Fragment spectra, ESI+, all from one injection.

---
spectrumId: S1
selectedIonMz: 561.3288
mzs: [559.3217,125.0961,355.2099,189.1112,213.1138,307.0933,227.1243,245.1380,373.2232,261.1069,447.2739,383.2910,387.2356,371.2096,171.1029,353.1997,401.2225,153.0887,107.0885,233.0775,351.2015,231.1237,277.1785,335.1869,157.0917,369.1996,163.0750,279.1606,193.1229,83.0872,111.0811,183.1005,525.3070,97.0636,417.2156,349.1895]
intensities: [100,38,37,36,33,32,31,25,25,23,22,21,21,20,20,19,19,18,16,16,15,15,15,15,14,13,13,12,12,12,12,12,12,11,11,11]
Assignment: Tentative composition C28H49O11+. A better scan would help confirm this. Confidence 0.87. Retention time: 5.6 min.
Assigned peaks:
  525.3070 = C28H45O9+
  447.2739 = C26H39O6+
  417.2156 = C20H33O9+
  401.2225 = C20H33O8+
  387.2356 = C20H35O7+
  383.2910 = C26H39O2+
  373.2232 = C19H33O7+
  371.2096 = C19H31O7+
  355.2099 = C19H31O6+
  353.1997 = C19H29O6+
  351.2015 = C16H31O8+
  349.1895 = C16H29O8+
  279.1606 = C16H23O4+
  277.1785 = C17H25O3+
  245.1380 = C12H21O5+
  231.1237 = C11H19O5+
  213.1138 = C11H17O4+
  193.1229 = C12H17O2+
  189.1112 = C9H17O4+
  183.1005 = C10H15O3+
  171.1029 = C9H15O3+
  163.0750 = C10H11O2+
  125.0961 = C8H13O+
  111.0811 = C7H11O+
  97.0636 = C6H9O+
  83.0872 = C6H11+

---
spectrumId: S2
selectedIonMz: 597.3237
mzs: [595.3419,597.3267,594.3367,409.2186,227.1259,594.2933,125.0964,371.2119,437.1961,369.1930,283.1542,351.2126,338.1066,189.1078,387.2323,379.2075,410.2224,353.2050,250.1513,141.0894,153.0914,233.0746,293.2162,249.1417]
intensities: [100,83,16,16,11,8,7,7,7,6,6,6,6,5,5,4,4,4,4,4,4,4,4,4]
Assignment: Ion formula C29H50NaO11+; adduct and structure open. A better scan would help confirm this. Retention time: 5.8 min.

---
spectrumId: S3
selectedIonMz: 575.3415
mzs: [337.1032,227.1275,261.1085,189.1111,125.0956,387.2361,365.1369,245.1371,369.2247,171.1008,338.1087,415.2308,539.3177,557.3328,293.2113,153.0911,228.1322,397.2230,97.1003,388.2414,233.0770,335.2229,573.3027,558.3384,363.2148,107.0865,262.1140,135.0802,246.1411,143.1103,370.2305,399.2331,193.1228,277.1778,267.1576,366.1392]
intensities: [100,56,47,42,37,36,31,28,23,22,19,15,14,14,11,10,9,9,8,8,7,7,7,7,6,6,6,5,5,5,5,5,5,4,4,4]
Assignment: Tentative composition C29H51O11+. Confidence 0.72. Retention time: 5.7 min.
Assigned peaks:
  557.3328 = C29H49O10+
  539.3177 = C29H47O9+
  415.2308 = C21H35O8+
  397.2230 = C21H33O7+
  387.2361 = C20H35O7+
  369.2247 = C20H33O6+
  335.2229 = C20H31O4+
  293.2113 = C18H29O3+
  277.1778 = C17H25O3+
  267.1576 = C15H23O4+
  245.1371 = C12H21O5+
  227.1275 = C12H19O4+
  193.1228 = C12H17O2+
  189.1111 = C9H17O4+
  171.1008 = C9H15O3+
  153.0911 = C9H13O2+
  135.0802 = C9H11O+
  125.0956 = C8H13O+
  107.0865 = C8H11+
  97.1003 = C7H13+

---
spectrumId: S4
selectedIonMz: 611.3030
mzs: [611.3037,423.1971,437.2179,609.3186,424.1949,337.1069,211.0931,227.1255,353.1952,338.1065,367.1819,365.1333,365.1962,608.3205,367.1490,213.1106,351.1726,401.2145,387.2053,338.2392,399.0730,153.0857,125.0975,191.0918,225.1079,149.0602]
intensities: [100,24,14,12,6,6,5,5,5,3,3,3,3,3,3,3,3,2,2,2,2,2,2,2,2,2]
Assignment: Tentative composition C29H48NaO12+. Retention time: 5.6 min.
Assigned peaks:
  611.3037 = C29H48NaO12+ (precursor)
  387.2053 = C19H31O8+
  225.1079 = C10H18NaO4+
  211.0931 = C9H16NaO4+
  191.0918 = C8H15O5+
  149.0602 = C9H9O2+
  125.0975 = C8H13O+

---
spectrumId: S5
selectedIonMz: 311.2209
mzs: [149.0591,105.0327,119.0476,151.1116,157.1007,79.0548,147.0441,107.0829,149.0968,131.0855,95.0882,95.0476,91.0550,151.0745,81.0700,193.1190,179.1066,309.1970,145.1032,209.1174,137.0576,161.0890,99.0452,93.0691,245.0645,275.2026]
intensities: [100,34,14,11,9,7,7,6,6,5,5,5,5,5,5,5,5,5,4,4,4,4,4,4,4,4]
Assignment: Ion formula C18H31O4+; adduct and structure open. A better scan would help confirm this. Confidence 0.96. Retention time: 5.5 min.
Assigned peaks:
  209.1174 = C12H17O3+
  179.1066 = C11H15O2+
  157.1007 = C12H13+
  151.1116 = C10H15O+
  151.0745 = C9H11O2+
  149.0968 = C10H13O+
  149.0591 = C9H9O2+
  147.0441 = C9H7O2+
  145.1032 = C11H13+
  131.0855 = C10H11+
  119.0476 = C8H7O+
  105.0327 = C7H5O+
  99.0452 = C5H7O2+
  95.0476 = C6H7O+
  91.0550 = C7H7+
  81.0700 = C6H9+
  79.0548 = C6H7+

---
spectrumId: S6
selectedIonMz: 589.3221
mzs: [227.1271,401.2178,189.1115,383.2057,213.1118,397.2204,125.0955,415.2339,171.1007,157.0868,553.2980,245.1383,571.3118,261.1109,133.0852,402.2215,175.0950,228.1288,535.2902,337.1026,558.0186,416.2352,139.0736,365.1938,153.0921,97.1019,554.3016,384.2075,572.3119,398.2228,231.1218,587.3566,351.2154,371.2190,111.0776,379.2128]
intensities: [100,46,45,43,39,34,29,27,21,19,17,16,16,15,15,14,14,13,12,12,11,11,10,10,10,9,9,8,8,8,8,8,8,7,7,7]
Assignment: Tentative composition C29H49O12+. Retention time: 5.6 min.
Assigned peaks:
  571.3118 = C29H47O11+
  553.2980 = C29H45O10+
  535.2902 = C29H43O9+
  415.2339 = C21H35O8+
  401.2178 = C20H33O8+
  397.2204 = C21H33O7+
  383.2057 = C20H31O7+
  379.2128 = C21H31O6+
  365.1938 = C20H29O6+
  351.2154 = C20H31O5+
  261.1109 = C15H17O4+
  245.1383 = C12H21O5+
  231.1218 = C11H19O5+
  227.1271 = C12H19O4+
  213.1118 = C11H17O4+
  189.1115 = C9H17O4+
  175.0950 = C8H15O4+
  171.1007 = C9H15O3+
  157.0868 = C8H13O3+
  153.0921 = C9H13O2+
  133.0852 = C6H13O3+
  125.0955 = C8H13O+
  97.1019 = C7H13+

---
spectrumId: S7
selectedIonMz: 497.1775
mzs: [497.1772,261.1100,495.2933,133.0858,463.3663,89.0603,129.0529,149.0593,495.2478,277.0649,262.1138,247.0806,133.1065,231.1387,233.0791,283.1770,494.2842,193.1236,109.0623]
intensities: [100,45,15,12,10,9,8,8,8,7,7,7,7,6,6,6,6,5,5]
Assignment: Likely formula C25H30O9 ([M+Na]+, ion C25H30NaO9+). Class: Benzene and substituted derivatives. A better scan would help confirm this. Confidence 0.86. Retention time: 5.6 min.
Assigned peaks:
  497.1772 = C25H30NaO9+ (precursor)
  193.1236 = C12H17O2+
  133.0858 = C6H13O3+
  129.0529 = C4H10NaO3+
  109.0623 = C5H10NaO+
  89.0603 = C4H9O2+

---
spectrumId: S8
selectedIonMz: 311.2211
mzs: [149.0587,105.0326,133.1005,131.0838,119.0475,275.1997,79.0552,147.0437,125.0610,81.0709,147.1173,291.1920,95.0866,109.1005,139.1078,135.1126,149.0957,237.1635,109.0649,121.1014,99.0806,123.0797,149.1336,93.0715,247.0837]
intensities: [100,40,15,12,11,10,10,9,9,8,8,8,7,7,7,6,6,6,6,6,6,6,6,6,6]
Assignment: Tentative composition C18H31O4+. Confidence 0.82. Retention time: 5.5 min.
Assigned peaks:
  275.1997 = C18H27O2+
  149.1336 = C11H17+
  149.0957 = C10H13O+
  149.0587 = C9H9O2+
  147.1173 = C11H15+
  147.0437 = C9H7O2+
  133.1005 = C10H13+
  125.0610 = C7H9O2+
  123.0797 = C8H11O+
  121.1014 = C9H13+
  119.0475 = C8H7O+
  109.1005 = C8H13+
  109.0649 = C7H9O+
  105.0326 = C7H5O+
  99.0806 = C6H11O+
  95.0866 = C7H11+
  93.0715 = C7H9+
  81.0709 = C6H9+
  79.0552 = C6H7+

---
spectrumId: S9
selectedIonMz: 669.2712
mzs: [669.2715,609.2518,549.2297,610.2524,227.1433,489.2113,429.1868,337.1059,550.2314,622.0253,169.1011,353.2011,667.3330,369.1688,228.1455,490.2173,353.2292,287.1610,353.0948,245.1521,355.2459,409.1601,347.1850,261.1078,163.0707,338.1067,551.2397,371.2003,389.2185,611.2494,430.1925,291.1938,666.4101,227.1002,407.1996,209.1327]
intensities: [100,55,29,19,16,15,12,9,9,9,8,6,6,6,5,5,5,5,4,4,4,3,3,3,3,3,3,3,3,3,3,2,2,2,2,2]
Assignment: Likely formula C30H46O15 ([M+Na]+, ion C30H46NaO15+). A better scan would help confirm this. Confidence 0.70. Retention time: 5.4 min.
Assigned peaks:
  669.2715 = C30H46NaO15+ (precursor)
  609.2518 = C28H42NaO13+
  551.2397 = C24H39O14+
  489.2113 = C24H34NaO9+
  429.1868 = C22H30NaO7+
  409.1601 = C13H29O14+
  371.2003 = C17H32NaO7+
  369.1688 = C20H26NaO5+
  287.1610 = C16H24NaO3+
  261.1078 = C13H18NaO4+

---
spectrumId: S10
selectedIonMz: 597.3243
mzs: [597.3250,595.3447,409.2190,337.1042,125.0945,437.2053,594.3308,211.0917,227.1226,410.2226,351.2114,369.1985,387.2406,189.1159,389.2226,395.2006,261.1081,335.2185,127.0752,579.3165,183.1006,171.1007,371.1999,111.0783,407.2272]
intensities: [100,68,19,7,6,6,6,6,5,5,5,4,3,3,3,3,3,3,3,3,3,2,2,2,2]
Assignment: Ion formula C29H50NaO11+; adduct and structure open. A better scan would help confirm this. Retention time: 5.7 min.

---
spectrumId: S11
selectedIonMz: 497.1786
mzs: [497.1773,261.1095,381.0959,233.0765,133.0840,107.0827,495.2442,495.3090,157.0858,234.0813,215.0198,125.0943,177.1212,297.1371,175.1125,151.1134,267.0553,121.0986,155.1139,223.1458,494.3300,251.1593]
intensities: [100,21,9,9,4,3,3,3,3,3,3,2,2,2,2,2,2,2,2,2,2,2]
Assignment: Likely formula C25H30O9 ([M+Na]+, ion C25H30NaO9+). A better scan would help confirm this. Confidence 0.86. Retention time: 5.6 min.
Assigned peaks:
  497.1773 = C25H30NaO9+ (precursor)
  381.0959 = C19H18NaO7+
  297.1371 = C15H21O6+
  251.1593 = C13H24NaO3+
  233.0765 = C11H14NaO4+
  215.0198 = C8H7O7+
  175.1125 = C12H15O+
  157.0858 = C8H13O3+
  151.1134 = C10H15O+
  125.0943 = C6H14NaO+

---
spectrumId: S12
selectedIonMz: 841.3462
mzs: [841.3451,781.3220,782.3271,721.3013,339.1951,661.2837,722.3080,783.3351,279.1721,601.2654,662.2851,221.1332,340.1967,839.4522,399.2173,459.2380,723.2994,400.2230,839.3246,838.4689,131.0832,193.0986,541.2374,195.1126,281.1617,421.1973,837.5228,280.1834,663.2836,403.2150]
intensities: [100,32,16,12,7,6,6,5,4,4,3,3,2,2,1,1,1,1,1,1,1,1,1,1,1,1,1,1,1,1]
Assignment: Losses from the precursor: C2H4O2 to 781.3220, C6H12O6 to 661.2837. Retention time: 5.7 min.

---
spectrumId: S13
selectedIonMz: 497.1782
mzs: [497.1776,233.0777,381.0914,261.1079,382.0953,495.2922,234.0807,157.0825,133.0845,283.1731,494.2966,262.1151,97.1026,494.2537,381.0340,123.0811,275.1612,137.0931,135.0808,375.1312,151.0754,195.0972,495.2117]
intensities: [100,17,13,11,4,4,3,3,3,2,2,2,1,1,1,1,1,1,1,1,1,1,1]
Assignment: Likely formula C25H30O9 ([M+Na]+, ion C25H30NaO9+). Class: Benzene and substituted derivatives. Confidence 0.87. Retention time: 5.6 min.
Assigned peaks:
  497.1776 = C25H30NaO9+ (precursor)
  381.0914 = C19H18NaO7+
  275.1612 = C15H24NaO3+
  261.1079 = C13H18NaO4+
  233.0777 = C11H14NaO4+
  157.0825 = C6H14NaO3+
  151.0754 = C9H11O2+
  137.0931 = C7H14NaO+
  135.0808 = C9H11O+
  133.0845 = C6H13O3+
  123.0811 = C8H11O+
  97.1026 = C7H13+

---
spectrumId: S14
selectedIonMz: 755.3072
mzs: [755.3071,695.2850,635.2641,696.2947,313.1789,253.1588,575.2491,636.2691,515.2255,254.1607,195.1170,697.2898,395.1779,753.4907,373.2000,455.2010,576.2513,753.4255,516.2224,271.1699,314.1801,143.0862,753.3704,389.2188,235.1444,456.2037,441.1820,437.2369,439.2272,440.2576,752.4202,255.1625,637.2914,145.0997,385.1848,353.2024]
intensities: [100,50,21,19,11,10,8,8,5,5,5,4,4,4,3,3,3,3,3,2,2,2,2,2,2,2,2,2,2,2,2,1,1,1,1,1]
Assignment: Tentative composition C34H52NaO17+. Confidence 0.67. Retention time: 5.5 min.
Assigned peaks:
  755.3071 = C34H52NaO17+ (precursor)
  695.2850 = C32H48NaO15+
  575.2491 = C28H40NaO11+
  515.2255 = C26H36NaO9+
  455.2010 = C24H32NaO7+
  143.0862 = C11H11+

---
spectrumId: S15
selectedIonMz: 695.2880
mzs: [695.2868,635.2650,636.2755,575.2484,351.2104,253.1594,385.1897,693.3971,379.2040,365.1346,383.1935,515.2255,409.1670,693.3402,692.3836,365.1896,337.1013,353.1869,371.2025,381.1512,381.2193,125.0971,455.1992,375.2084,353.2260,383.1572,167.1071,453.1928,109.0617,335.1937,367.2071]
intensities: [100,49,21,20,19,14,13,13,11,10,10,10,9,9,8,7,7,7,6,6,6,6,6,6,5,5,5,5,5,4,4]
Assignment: Likely formula C32H48O15 ([M+Na]+, ion C32H48NaO15+). A better scan would help confirm this. Confidence 0.73. Retention time: 5.5 min.
Assigned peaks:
  695.2868 = C32H48NaO15+ (precursor)
  635.2650 = C30H44NaO13+
  515.2255 = C26H36NaO9+
  385.1897 = C19H29O8+
  383.1935 = C16H31O10+
  167.1071 = C10H15O2+
  125.0971 = C8H13O+
  109.0617 = C5H10NaO+

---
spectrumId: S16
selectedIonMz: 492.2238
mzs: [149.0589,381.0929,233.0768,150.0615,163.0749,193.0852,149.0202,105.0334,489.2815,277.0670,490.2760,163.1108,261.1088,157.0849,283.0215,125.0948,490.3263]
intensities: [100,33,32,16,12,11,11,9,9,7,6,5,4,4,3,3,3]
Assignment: Likely formula C25H30O9 ([M+NH4]+, ion C25H34NO9+). Class: Benzene and substituted derivatives. This ion alone may not settle the call. Confidence 0.86. Retention time: 5.7 min.
Assigned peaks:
  193.0852 = C11H13O3+
  163.1108 = C11H15O+
  163.0749 = C10H11O2+
  149.0589 = C9H9O2+
  105.0334 = C7H5O+

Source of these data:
Source: Homo sapiens
MS platform: maXis
Preparation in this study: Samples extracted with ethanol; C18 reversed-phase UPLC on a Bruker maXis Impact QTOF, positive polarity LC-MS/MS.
Clinical group: healthy late preterm infant
Material: skin swab
Method: C18 RP-UPLC maXis Impact positive mode
Repository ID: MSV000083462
